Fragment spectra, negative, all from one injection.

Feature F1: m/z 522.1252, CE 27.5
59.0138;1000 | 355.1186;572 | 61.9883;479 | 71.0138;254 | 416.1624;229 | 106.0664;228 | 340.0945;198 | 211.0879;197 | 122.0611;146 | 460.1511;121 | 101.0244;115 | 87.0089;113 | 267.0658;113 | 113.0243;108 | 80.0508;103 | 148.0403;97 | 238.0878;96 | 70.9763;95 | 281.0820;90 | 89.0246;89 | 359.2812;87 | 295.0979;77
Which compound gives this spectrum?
Tentative composition C23H24NO13-. Confidence 0.57.
Annotated peaks: 355.1186: C20H19O6- | 295.0979: C18H15O4- | 281.0820: C17H13O4- | 238.0878: C15H12NO2- | 148.0403: C8H6NO2- | 122.0611: C7H8NO- | 113.0243: C5H5O3- | 106.0664: C7H8N- | 101.0244: C4H5O3- | 89.0246: C3H5O3- | 87.0089: C3H3O3- | 80.0508: C5H6N- | 71.0138: C3H3O2- | 59.0138: C2H3O2-

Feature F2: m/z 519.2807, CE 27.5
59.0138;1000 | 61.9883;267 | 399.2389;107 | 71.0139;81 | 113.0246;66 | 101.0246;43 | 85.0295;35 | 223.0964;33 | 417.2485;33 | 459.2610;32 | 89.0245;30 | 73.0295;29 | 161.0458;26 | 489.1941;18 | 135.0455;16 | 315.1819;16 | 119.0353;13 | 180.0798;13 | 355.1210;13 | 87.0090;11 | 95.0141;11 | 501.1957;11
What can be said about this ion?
Tentative composition C25H43O11-. Confidence 0.84.
Annotated peaks: 399.2389: C21H35O7- | 113.0246: C5H5O3- | 101.0246: C4H5O3- | 71.0139: C3H3O2- | 59.0138: C2H3O2-

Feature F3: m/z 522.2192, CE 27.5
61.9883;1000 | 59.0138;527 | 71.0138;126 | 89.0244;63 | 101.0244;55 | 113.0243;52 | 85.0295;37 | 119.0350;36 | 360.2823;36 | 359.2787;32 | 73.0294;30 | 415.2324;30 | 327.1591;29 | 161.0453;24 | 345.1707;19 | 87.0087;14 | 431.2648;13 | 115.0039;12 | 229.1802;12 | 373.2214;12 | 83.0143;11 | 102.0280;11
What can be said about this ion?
Small ions: 113.0243 C5H5O3-, 101.0244 C4H5O3-, 89.0244 C3H5O3-, 71.0138 C3H3O2-, 59.0138 C2H3O2-.

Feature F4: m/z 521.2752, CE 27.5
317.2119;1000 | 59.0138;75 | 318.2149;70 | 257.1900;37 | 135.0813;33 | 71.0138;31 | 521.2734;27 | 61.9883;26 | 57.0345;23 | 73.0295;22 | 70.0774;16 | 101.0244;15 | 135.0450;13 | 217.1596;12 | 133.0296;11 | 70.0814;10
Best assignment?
Ion C28H41O9-, likely [M-H]- of C28H42O9; structure open.

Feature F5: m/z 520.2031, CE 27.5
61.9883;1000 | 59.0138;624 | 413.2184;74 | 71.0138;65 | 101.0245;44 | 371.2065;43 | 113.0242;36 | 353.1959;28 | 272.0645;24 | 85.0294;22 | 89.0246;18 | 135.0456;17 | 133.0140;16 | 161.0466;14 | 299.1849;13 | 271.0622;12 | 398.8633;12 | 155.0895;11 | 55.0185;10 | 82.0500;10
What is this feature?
Small ions: 71.0138 C3H3O2-, 59.0138 C2H3O2-.

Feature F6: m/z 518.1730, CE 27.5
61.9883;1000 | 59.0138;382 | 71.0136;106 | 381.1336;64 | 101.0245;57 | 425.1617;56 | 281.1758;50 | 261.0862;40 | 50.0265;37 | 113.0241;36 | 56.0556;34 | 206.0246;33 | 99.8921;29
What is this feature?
Small ions: 101.0245 C4H5O3-, 71.0136 C3H3O2-, 59.0138 C2H3O2-.

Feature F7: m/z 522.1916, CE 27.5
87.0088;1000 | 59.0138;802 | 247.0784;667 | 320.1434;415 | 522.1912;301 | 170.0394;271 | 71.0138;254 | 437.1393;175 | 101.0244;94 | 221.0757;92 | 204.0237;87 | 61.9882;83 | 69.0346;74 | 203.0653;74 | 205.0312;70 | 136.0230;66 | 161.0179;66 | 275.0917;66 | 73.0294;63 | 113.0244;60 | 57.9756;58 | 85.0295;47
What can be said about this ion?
Formula candidates: C24H32N3O8S-, score 0.52. The first would be C24H33N3O8S as [M-H]-. Under C24H32N3O8S-: fragments: 437.1393 C20H25N2O7S-, 221.0757 C11H13N2OS-, 204.0237 C9H6N3OS-, 203.0653 C11H11N2S-, 170.0394 C6H8N3OS-, 161.0179 C8H5N2S-, 136.0230 C7H6NS-, 113.0244 C5H5O3-, 101.0244 C4H5O3-, 87.0088 C3H3O3-, 85.0295 C4H5O2-, 73.0294 C3H5O2-, 71.0138 C3H3O2-, 69.0346 C4H5O-, 59.0138 C2H3O2-, 57.9756 CNS-.

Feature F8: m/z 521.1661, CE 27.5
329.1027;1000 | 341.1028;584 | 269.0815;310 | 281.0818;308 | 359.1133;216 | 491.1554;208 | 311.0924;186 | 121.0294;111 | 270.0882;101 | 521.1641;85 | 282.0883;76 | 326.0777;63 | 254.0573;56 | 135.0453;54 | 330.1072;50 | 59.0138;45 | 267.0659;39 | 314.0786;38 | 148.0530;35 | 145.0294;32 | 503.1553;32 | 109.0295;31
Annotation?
Ion C25H29O12-, likely [M-H]- of C25H30O12; structure open.

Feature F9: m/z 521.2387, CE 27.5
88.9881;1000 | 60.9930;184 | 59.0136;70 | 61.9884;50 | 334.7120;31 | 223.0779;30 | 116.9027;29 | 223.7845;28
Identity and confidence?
Tentative composition C27H37O10-. Confidence 0.76.
Annotated peaks: 88.9881: C2HO4- | 60.9930: CHO3- | 59.0136: C2H3O2-

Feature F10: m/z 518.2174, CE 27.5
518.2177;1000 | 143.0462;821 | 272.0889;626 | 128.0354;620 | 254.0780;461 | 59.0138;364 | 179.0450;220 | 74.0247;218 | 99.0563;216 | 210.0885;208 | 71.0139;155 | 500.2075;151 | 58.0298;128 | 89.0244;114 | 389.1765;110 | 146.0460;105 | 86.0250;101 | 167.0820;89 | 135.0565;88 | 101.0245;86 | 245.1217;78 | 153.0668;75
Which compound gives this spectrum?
Precursor loses H2O to 500.2075, C5H7NO3 to 389.1765. Small ions: 146.0460 C5H8NO4-, 143.0462 C5H7N2O3-, 128.0354 C5H6NO3-, 101.0245 C4H5O3-, 99.0563 C4H7N2O-, 89.0244 C3H5O3-, 86.0250 C3H4NO2-, 74.0247 C2H4NO2-, 71.0139 C3H3O2-, 59.0138 C2H3O2-, 58.0298 C2H4NO-. Possible markers: 74.0247 (glycinate). Formula candidates: C22H36N3O9S-, score 0.24.

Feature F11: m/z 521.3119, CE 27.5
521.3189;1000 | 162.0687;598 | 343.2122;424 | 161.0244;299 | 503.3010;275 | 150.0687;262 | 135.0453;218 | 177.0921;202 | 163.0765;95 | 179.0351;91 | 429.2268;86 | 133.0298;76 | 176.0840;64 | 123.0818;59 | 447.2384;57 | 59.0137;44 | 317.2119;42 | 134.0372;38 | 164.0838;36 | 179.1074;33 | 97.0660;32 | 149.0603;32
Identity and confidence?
Small ions: 123.0818 C8H11O-, 97.0660 C6H9O-, 59.0137 C2H3O2-.

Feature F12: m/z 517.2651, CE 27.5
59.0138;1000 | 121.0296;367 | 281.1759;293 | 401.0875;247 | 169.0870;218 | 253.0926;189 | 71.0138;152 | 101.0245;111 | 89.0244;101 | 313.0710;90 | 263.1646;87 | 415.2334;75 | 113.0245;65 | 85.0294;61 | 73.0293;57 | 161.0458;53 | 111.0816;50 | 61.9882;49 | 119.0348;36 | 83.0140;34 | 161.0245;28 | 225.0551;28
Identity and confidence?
Tentative composition C25H41O11-. Confidence 0.81.
Annotated peaks: 281.1759: C16H25O4- | 253.0926: C9H17O8- | 169.0870: C9H13O3- | 161.0458: C6H9O5- | 121.0296: C7H5O2- | 113.0245: C5H5O3- | 111.0816: C7H11O- | 101.0245: C4H5O3- | 89.0244: C3H5O3- | 85.0294: C4H5O2- | 73.0293: C3H5O2- | 71.0138: C3H3O2- | 59.0138: C2H3O2-

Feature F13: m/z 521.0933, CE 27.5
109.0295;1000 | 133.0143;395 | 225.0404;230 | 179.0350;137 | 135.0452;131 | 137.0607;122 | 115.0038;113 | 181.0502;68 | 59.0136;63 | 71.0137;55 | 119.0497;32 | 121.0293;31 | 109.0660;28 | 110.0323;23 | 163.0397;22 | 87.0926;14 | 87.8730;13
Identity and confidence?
Tentative composition C23H21O14-. Confidence 0.61.
Annotated peaks: 225.0404: C10H9O6- | 181.0502: C9H9O4- | 179.0350: C9H7O4- | 137.0607: C8H9O2- | 135.0452: C8H7O2- | 133.0143: C4H5O5- | 115.0038: C4H3O4- | 109.0295: C6H5O2- | 71.0137: C3H3O2- | 59.0136: C2H3O2-

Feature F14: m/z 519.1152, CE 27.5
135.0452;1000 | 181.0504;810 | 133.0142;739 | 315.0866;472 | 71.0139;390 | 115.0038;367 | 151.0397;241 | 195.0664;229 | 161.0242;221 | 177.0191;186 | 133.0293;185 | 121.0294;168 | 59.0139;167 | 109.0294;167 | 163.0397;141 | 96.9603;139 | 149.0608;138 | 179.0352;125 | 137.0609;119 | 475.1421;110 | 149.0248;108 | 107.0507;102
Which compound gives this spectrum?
Tentative composition C24H23O13-. Confidence 0.57.
Annotated peaks: 195.0664: C10H11O4- | 181.0504: C9H9O4- | 179.0352: C9H7O4- | 177.0191: C9H5O4- | 163.0397: C9H7O3- | 161.0242: C9H5O3- | 151.0397: C8H7O3- | 149.0608: C9H9O2- | 149.0248: C8H5O3- | 137.0609: C8H9O2- | 135.0452: C8H7O2- | 133.0293: C8H5O2- | 133.0142: C4H5O5- | 121.0294: C7H5O2- | 115.0038: C4H3O4- | 109.0294: C6H5O2- | 107.0507: C7H7O- | 71.0139: C3H3O2- | 59.0139: C2H3O2-

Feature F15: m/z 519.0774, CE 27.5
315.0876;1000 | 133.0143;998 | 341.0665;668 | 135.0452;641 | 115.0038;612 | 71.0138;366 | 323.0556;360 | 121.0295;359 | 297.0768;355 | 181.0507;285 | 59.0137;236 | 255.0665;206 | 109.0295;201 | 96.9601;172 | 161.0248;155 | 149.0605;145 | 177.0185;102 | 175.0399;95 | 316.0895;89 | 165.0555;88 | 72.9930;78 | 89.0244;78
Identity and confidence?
Tentative composition C23H19O14-. Confidence 0.74.
Annotated peaks: 341.0665: C18H13O7- | 315.0876: C17H15O6- | 297.0768: C17H13O5- | 255.0665: C15H11O4- | 181.0507: C9H9O4- | 175.0399: C10H7O3- | 165.0555: C9H9O3- | 161.0248: C9H5O3- | 149.0605: C9H9O2- | 135.0452: C8H7O2- | 133.0143: C4H5O5- | 121.0295: C7H5O2- | 115.0038: C4H3O4- | 109.0295: C6H5O2- | 89.0244: C3H5O3- | 72.9930: C2HO3- | 71.0138: C3H3O2- | 59.0137: C2H3O2-

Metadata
Source given for the study: Adiantum capillus-veneris
Mass spectrometer: Q Exactive
Title: Reference metabolome of Adiantum capillus-veneris, several tissues, redundant spectra removed
